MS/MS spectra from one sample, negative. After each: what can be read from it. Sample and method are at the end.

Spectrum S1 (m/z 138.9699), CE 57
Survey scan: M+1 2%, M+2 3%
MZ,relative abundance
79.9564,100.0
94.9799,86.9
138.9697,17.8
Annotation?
[M-H]- of C2H4O5S, probably Sulfoacetic acid, O=C(O)CS(=O)(=O)O. Class: Organic sulfonic acids and derivatives. Elutes at 2.7 min.
Peak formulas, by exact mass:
  94.9799: CH3O3S- loss of CO2
  138.9697: precursor
Structure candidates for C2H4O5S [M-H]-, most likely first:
  Sulfoacetic acid, O=C(O)CS(=O)(=O)O: 80%
  something else: 20%

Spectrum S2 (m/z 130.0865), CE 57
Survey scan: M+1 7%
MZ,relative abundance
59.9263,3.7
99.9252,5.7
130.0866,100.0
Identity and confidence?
Tentative composition C6H12NO2-. This scan alone may not settle the call. Elutes at 2.7 min.

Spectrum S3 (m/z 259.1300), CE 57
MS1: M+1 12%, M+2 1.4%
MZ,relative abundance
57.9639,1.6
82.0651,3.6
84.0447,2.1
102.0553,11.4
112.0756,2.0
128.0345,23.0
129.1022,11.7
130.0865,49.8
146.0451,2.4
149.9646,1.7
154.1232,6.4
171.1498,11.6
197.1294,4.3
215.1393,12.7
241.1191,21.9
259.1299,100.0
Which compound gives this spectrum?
[M-H]- of C11H20N2O5; a weak lead is Leu-Glu, CC(C)CC(N)C(=O)NC(CCC(=O)O)C(=O)O or something close to it. Class: Carboxylic acids and derivatives. Elutes at 2.6 min.
Peak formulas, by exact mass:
  82.0651: C5H8N-
  84.0447: C4H6NO-
  102.0553: C4H8NO2-
  112.0756: C6H10NO-
  128.0345: C5H6NO3-
  129.1022: C6H13N2O-
  130.0865: C6H12NO2-
  146.0451: C5H8NO4-
  154.1232: C9H16NO-
  171.1498: C9H19N2O- loss of C2O4
  197.1294: C10H17N2O2- loss of CH2O3
  215.1393: C10H19N2O3- loss of CO2
  241.1191: C11H17N2O4- loss of H2O
  259.1299: precursor
Structure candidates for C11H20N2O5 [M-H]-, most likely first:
  Leu-Glu, CC(C)CC(N)C(=O)NC(CCC(=O)O)C(=O)O: 10%
  Isoleucylglutamate, CCC(C)C(N)C(=O)NC(CCC(=O)O)C(=O)O: 7%
  something else: 83%

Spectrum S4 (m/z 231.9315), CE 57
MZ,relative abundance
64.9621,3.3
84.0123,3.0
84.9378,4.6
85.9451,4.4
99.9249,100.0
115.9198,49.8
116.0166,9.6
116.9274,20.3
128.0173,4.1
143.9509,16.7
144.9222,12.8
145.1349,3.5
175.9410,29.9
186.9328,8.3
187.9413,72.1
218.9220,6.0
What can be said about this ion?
Reads as inorganic or metal-containing ion. Elutes at 2.6 min.

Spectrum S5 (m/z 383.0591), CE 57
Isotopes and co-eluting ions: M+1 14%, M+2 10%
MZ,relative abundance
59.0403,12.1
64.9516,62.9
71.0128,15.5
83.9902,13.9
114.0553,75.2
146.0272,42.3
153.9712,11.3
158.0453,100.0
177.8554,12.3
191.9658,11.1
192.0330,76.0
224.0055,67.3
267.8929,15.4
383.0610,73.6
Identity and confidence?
Candidate ion formulas, none certain: C12H19N2O8S2- (score 0.12, explains 86%). Elutes at 2.7 min.

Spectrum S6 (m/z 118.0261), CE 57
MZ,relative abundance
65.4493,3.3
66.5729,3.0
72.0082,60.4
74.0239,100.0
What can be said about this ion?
Tentative composition C2H4N3O3-. This scan alone may not settle the call. The spectrum may be mixed. Elutes at 2.7 min.

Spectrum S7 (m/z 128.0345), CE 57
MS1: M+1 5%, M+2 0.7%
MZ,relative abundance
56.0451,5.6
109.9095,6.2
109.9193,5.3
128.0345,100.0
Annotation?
Tentative composition C5H6NO3-. Possibly formed in the source. Elutes at 2.6 min.

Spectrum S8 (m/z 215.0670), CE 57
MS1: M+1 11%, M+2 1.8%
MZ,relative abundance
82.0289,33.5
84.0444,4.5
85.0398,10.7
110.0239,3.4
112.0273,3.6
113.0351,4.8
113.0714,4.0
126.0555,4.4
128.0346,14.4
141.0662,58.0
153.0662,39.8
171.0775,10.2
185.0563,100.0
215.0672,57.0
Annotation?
[M-H]- of C8H12N2O5; probably O=C1CCC(C(=O)NC(CO)C(=O)O)N1 or a near isomer. Class: Carboxylic acids and derivatives. Elutes at 2.6 min.
Peak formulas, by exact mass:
  82.0289: C4H4NO-
  84.0444: C4H6NO-
  85.0398: C3H5N2O-
  113.0351: C4H5N2O2-
  126.0555: C6H8NO2- loss of C2H3NO3
  128.0346: C5H6NO3- loss of C3H5NO2
  141.0662: C6H9N2O2- loss of C2H2O3
  153.0662: C7H9N2O2- loss of CH2O3
  171.0775: C7H11N2O3- loss of CO2
  185.0563: C7H9N2O4- loss of CH2O
  215.0672: precursor
Structure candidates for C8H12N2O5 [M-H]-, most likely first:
  O=C1CCC(C(=O)NC(CO)C(=O)O)N1: 72%
  something else: 28%

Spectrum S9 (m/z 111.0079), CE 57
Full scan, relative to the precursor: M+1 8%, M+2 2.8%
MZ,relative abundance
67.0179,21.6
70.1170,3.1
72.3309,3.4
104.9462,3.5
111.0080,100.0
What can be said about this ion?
Ion C5H3O3-, likely [M-H]- of C5H4O3; structure open. Elutes at 2.6 min.
Peak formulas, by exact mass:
  67.0179: C4H3O- loss of CO2
  111.0080: precursor

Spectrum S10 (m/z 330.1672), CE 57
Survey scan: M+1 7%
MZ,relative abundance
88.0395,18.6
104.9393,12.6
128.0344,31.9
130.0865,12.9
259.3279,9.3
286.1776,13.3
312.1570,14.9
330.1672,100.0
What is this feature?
Tentative composition C14H24N3O6-. Elutes at 2.6 min.
Peak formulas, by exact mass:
  88.0395: C3H6NO2-
  128.0344: C5H6NO3-
  130.0865: C6H12NO2-
  286.1776: C13H24N3O4- loss of CO2
  312.1570: C14H22N3O5- loss of H2O
  330.1672: precursor
Structure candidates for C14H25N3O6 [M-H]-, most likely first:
  Ile-Glu-Ala, CCC(C)C(N)C(=O)NC(CCC(=O)O)C(=O)NC(C)C(=O)O: 27%
  something else: 73%

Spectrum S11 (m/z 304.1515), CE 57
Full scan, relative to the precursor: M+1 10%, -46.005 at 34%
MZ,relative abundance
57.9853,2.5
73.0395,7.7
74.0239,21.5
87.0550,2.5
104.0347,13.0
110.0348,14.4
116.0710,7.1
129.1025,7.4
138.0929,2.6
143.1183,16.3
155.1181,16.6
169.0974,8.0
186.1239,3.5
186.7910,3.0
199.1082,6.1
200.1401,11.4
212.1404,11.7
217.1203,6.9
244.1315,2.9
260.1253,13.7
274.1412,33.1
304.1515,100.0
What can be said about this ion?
Tentative composition C12H22N3O6-. Elutes at 2.7 min.
Peak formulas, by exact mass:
  73.0395: C2H5N2O-
  74.0239: C2H4NO2-
  87.0550: C3H7N2O-
  104.0347: C3H6NO3-
  110.0348: C4H4N3O-
  116.0710: C5H10NO2-
  129.1025: C6H13N2O-
  138.0929: C8H12NO-
  143.1183: C7H15N2O-
  155.1181: C8H15N2O-
  169.0974: C8H13N2O2-
  186.1239: C8H16N3O2-
  199.1082: C9H15N2O3-
  200.1401: C9H18N3O2-
  212.1404: C10H18N3O2- loss of C2H4O4
  274.1412: C11H20N3O5- loss of CH2O
  304.1515: precursor

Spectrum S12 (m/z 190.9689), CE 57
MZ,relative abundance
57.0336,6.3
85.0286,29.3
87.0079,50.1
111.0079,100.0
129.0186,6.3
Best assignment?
Tentative composition C2H7O6S2-. Another ion of the same compound would help confirm this. Much of the strong signal is not assigned to this ion. The spectrum may be mixed. Elutes at 2.6 min.

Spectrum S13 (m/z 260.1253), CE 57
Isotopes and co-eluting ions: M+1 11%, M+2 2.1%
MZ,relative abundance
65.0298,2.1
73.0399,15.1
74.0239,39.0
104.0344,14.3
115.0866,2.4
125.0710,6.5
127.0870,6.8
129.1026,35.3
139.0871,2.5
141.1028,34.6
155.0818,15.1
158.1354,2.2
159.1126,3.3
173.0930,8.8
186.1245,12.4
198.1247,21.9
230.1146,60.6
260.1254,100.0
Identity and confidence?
Precursor loses CH2O to 230.1146, C2H2O3 to 186.1245. Candidate ion formulas, none certain: C10H18N3O5- (score 0.86, explains 93%). The first would be C10H19N3O5 as [M-H]-. Assuming C10H18N3O5-: fragment formulas: 230.1146 C9H16N3O4-, 198.1247 C9H16N3O2-, 186.1245 C8H16N3O2-, 173.0930 C7H13N2O3-, 159.1126 C7H15N2O2-, 155.0818 C7H11N2O2-, 141.1028 C7H13N2O-, 139.0871 C7H11N2O-, 129.1026 C6H13N2O-, 127.0870 C6H11N2O-, 125.0710 C6H9N2O-, 104.0344 C3H6NO3-, 74.0239 C2H4NO2-, 73.0399 C2H5N2O-. Elutes at 2.7 min.

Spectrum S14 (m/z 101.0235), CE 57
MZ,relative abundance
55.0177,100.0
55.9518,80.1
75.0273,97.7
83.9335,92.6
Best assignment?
Composition C4H5O3-; not identified further. This scan alone may not settle the call. The spectrum may be mixed. Elutes at 2.6 min.

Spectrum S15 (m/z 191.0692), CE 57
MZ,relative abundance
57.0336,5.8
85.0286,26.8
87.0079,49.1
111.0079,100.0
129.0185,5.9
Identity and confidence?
Tentative composition C6H11N2O5-. The spectrum may be mixed. Elutes at 2.7 min.
Peak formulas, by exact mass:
  57.0336: C3H5O-
  85.0286: C4H5O2-
  87.0079: C3H3O3-
  111.0079: C5H3O3- loss of CH8N2O2
  129.0185: C5H5O4- loss of CH6N2O

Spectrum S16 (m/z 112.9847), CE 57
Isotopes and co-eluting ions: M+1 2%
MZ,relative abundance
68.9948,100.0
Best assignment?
[M-H]- of C2HF3O2, probably Trifluoroacetic acid, O=C(O)C(F)(F)F. This scan alone may not settle the call. Elutes at 2.6 min.
Peak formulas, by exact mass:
  68.9948: CF3- loss of CO2
Structure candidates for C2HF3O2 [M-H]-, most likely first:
  Trifluoroacetic acid, O=C(O)C(F)(F)F: 76%
  something else: 24%

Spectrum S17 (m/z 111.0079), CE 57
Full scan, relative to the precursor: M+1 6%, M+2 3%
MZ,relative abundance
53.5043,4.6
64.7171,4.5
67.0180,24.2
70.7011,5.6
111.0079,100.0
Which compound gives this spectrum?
Ion C5H3O3-, likely [M-H]- of C5H4O3; structure open. This scan alone may not settle the call. Elutes at 2.8 min.
Peak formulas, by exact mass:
  67.0180: C4H3O- loss of CO2
  111.0079: precursor
Structure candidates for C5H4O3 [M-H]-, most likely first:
  3-Furoic acid, O=C(O)c1ccoc1: 32%
  2-Furoic acid, O=C(O)c1ccco1: 7%
  Itaconic anhydride, C=C1CC(=O)OC1=O: 3%
  something else: 58%

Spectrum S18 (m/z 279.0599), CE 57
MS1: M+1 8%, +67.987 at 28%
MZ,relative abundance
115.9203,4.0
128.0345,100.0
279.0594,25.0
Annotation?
[M+Na-2H]- of C10H14N2O6; a weak lead is PyroGlu-Glu, O=C(O)CCC(NC(=O)C1CCC(=O)N1)C(=O)O or something close to it. Class: Carboxylic acids and derivatives. Another ion of the same compound would help confirm this. Elutes at 2.6 min.
Peak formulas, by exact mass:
  128.0345: C5H6NO3-
  279.0594: precursor

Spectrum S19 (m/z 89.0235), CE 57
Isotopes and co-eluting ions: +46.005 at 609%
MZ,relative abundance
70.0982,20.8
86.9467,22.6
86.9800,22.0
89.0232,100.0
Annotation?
Composition C3H5O3-; not identified further. Possibly formed in the source. Elutes at 2.6 min.

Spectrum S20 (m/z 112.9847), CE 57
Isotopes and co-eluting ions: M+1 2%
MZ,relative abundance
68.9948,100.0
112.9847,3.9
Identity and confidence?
[M-H]- of C2HF3O2, probably Trifluoroacetic acid, O=C(O)C(F)(F)F. This scan alone may not settle the call. Elutes at 2.7 min.
Peak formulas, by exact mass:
  68.9948: CF3- loss of CO2
  112.9847: precursor
Structure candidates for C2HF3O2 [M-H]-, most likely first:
  Trifluoroacetic acid, O=C(O)C(F)(F)F: 78%
  something else: 22%

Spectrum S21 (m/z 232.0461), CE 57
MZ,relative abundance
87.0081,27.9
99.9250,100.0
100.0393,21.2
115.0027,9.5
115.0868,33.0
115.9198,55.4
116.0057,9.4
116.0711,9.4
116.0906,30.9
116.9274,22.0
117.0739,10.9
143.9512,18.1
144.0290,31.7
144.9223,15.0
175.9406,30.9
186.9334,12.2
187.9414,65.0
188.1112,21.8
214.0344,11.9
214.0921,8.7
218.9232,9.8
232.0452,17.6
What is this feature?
Composition C8H10NO7-; not identified further. Much of the strong signal is not assigned to this ion. The spectrum may be mixed. Elutes at 2.7 min.

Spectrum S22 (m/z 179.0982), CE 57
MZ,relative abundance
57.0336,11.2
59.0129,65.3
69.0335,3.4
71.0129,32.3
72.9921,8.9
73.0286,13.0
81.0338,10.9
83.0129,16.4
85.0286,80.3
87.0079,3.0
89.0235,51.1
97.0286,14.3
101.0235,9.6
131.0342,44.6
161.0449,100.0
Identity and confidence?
Unassigned. The spectrum may be mixed. Elutes at 2.7 min.

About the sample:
Instrument: Thermo Q Exactive HF hybrid Orbitrap
Dose: 20 µM
Run type: medium control
Treatment: Linopirdinedihydrochloride
Medium: Brain Heart Infusion
Material: bacterial growth medium
Run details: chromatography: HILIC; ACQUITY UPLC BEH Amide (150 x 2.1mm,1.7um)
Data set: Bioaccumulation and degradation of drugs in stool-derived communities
